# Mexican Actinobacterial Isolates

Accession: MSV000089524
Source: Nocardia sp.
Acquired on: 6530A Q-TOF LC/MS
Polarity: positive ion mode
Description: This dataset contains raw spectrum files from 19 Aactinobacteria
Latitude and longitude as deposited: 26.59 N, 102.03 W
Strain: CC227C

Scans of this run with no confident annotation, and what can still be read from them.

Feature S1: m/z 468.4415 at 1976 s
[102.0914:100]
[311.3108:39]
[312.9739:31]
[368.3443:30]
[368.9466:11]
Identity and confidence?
Tentative composition C29H58NO3+. (p = 0.60).
Peak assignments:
- 102.0914 C5H12NO+

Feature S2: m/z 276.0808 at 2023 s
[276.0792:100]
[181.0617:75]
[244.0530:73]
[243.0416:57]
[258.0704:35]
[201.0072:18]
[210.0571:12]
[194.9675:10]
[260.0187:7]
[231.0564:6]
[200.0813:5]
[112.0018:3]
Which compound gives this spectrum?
[M+H]+ of C13H13N3O2S, probably Collismycin A, COc1cc(-c2ccccn2)nc(C=NO)c1SC. (p = 0.82).
Possible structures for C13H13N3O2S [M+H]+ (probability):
- Collismycin A, COc1cc(-c2ccccn2)nc(C=NO)c1SC, p=82%
- other, p=18%
Peak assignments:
- 200.0813 C11H10N3O+ (C2H4OS lost)
- 231.0564 C12H11N2OS+ (CH3NO lost)
- 244.0530 C12H10N3OS+ (CH4O lost)
- 258.0704 C13H12N3OS+ (H2O lost)
- 276.0792 C13H14N3O2S+ (precursor)

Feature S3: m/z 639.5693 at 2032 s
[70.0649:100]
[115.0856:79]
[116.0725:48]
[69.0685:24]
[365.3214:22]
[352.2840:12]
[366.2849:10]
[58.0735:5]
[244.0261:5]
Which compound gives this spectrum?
[M+H]+ of C38H74N2O5; a weak lead is 5-amino-2-(7-henicosanoyloxydodecanoylamino)pentanoic acid, CCCCCCCCCCCCCCCCCCCCC(=O)OC(CCCCC)CCCCCC(=O)NC(CCCN)C(=O)O or something close to it. (p = 0.52).
Peak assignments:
- 69.0685 C5H9+
- 70.0649 C4H8N+
- 115.0856 C5H11N2O+
- 352.2840 C21H38NO3+

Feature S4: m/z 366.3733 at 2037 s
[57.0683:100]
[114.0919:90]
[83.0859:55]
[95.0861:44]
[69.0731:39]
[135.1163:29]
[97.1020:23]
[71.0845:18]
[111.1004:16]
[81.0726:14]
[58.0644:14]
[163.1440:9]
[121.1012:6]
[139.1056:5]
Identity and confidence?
Likely the lipid FA 24:1 amide (C24H47NO, [M+H]+). (p = 0.77).
Peak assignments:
- 57.0683 C4H9+
- 58.0644 C3H8N+
- 71.0845 C5H11+
- 83.0859 C6H11+
- 95.0861 C7H11+
- 97.1020 C7H13+
- 114.0919 C6H12NO+
- 121.1012 C9H13+
- 135.1163 C10H15+

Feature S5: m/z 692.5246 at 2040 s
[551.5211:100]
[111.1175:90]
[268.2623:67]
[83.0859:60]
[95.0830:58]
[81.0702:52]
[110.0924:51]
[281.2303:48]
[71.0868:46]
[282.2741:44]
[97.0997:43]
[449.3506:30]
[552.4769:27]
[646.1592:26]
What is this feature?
Tentative composition C37H75NO8P+. Class: Glycerophospholipids. (p = 0.85).
Peak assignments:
- 71.0868 C5H11+
- 81.0702 C6H9+
- 83.0859 C6H11+
- 97.0997 C7H13+
- 111.1175 C8H15+
- 268.2623 C17H34NO+
- 552.4769 C30H67NO5P+

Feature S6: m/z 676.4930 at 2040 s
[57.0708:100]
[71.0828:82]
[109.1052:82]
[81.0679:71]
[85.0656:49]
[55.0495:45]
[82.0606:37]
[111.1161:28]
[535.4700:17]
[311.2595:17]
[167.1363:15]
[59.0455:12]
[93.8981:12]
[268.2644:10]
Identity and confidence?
Likely the lipid PE 31:1 (C36H70NO8P, [M+H]+). (p = 0.79).
Peak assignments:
- 57.0708 C4H9+
- 81.0679 C6H9+
- 85.0656 C5H9O+
- 111.1161 C8H15+
- 268.2644 C17H34NO+
- 311.2595 C19H35O3+
- 535.4700 C34H63O4+

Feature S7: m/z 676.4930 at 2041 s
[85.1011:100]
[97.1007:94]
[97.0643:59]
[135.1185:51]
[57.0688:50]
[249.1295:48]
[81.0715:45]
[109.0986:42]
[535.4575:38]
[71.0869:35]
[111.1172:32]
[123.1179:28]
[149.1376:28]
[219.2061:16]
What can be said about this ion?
Tentative composition C36H71NO8P+. (p = 0.79).
Peak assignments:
- 57.0688 C4H9+
- 71.0869 C5H11+
- 81.0715 C6H9+
- 85.1011 C6H13+
- 97.0643 C6H9O+
- 97.1007 C7H13+
- 111.1172 C8H15+
- 123.1179 C9H15+
- 135.1185 C10H15+
- 249.1295 C18H17O+

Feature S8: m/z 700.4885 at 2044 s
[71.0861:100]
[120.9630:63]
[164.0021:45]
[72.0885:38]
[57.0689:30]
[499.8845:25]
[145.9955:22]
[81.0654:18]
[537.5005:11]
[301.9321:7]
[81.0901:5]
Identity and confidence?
C36H72NNaO8P+; most likely C36H72NO8P as [M+Na]+. No structure assigned. (p = 0.82).
Peak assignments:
- 57.0689 C4H9+
- 71.0861 C5H11+

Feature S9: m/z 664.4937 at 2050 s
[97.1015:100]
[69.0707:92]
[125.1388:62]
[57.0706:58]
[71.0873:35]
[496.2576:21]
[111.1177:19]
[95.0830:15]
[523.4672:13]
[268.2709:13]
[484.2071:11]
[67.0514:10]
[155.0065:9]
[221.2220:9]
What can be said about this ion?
Tentative composition C35H71NO8P+. Class: Glycerophospholipids. (p = 0.53).
Peak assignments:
- 57.0706 C4H9+
- 69.0707 C5H9+
- 97.1015 C7H13+
- 111.1177 C8H15+
- 523.4672 C33H63O4+

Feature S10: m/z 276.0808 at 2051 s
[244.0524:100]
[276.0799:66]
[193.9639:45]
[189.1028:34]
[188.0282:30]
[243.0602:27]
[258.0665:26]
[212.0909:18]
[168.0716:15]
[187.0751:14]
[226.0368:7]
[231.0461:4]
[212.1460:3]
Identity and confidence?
Tentatively Collismycin A, COc1cc(-c2ccccn2)nc(C=NO)c1SC (C13H13N3O2S, [M+H]+). (p = 0.56).
Possible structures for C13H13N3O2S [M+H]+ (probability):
- Collismycin A, COc1cc(-c2ccccn2)nc(C=NO)c1SC, p=56%
- other, p=44%
Peak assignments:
- 187.0751 C12H11O2+ (CH3N3S lost)
- 188.0282 C9H6N3S+ (C4H8O2 lost)
- 189.1028 C11H13N2O+ (C2HNOS lost)
- 244.0524 C12H10N3OS+ (CH4O lost)
- 258.0665 C13H12N3OS+ (H2O lost)
- 276.0799 C13H14N3O2S+ (precursor)

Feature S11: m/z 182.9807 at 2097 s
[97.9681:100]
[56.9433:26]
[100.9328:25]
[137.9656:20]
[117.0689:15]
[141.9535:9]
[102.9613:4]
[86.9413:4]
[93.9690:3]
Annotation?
Likely inorganic or metal-containing ion. (p = 0.80)

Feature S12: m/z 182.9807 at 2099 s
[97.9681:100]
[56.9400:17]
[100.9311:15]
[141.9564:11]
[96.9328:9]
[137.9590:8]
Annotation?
Likely inorganic or metal-containing ion. (p = 0.80)

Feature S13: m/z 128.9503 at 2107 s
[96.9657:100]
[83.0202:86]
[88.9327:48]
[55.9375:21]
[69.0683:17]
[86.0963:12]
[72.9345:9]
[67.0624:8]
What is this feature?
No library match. Formula: undetermined.

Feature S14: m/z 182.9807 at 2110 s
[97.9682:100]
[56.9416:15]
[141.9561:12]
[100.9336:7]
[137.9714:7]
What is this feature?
Likely inorganic or metal-containing ion. (p = 0.80)

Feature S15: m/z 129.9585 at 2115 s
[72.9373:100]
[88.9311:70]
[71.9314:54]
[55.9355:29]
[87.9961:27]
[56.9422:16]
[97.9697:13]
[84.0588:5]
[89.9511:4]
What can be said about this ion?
Likely inorganic or metal-containing ion. (p = 0.80)

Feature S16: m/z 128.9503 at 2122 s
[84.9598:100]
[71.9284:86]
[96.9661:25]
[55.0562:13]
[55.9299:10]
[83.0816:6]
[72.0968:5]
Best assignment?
Tentative composition C2H3Cl2O2+. Much of the strong signal is not assigned to this ion.

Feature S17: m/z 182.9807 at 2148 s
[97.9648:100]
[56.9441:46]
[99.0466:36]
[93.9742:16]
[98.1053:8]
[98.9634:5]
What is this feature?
Likely inorganic or metal-containing ion. (p = 0.80)

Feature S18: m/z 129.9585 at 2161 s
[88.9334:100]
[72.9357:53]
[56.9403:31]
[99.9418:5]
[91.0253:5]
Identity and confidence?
Likely iron adduct ion: FeH2N4O+. (p = 0.74)

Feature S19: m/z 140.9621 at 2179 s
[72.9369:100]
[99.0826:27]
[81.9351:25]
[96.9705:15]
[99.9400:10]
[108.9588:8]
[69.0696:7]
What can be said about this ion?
Likely inorganic or metal-containing ion. A better scan would help confirm this. (p = 0.74)

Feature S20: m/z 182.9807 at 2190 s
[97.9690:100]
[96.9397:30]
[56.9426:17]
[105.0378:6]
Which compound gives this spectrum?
Likely inorganic or metal-containing ion. A better scan would help confirm this. (p = 0.75)

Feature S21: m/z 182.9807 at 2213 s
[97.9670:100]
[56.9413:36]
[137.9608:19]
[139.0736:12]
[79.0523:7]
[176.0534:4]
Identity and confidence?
Likely inorganic or metal-containing ion. (p = 0.80)

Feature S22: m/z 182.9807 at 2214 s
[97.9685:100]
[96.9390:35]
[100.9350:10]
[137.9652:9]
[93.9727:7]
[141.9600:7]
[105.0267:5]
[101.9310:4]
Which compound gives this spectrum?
Likely inorganic or metal-containing ion. (p = 0.80)

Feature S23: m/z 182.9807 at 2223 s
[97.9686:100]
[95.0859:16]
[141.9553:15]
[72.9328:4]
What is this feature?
Likely inorganic or metal-containing ion. (p = 0.80)

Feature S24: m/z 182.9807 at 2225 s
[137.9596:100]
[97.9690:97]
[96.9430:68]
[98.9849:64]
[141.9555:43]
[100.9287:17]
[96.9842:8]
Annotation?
Likely inorganic or metal-containing ion. A better scan would help confirm this. (p = 0.76)

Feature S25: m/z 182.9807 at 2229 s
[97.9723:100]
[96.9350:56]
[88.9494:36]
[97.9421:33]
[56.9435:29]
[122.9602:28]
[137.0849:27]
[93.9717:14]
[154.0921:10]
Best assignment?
Likely inorganic or metal-containing ion. A better scan would help confirm this. (p = 0.61)

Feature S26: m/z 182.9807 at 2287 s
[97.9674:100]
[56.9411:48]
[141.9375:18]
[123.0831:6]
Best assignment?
Likely inorganic or metal-containing ion. (p = 0.80)

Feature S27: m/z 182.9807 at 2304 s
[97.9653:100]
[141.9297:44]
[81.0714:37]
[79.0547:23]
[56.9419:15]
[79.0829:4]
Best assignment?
Likely inorganic or metal-containing ion. A better scan would help confirm this. (p = 0.76)

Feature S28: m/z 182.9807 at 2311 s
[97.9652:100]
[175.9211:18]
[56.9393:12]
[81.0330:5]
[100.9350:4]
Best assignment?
Likely inorganic or metal-containing ion. A better scan would help confirm this. (p = 0.75)

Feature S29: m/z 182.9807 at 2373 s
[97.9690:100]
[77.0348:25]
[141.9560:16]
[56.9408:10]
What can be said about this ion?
Likely inorganic or metal-containing ion. A better scan would help confirm this. (p = 0.77)

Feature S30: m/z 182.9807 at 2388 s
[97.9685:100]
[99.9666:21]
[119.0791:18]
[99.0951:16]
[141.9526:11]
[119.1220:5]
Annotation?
Likely inorganic or metal-containing ion. (p = 0.80)
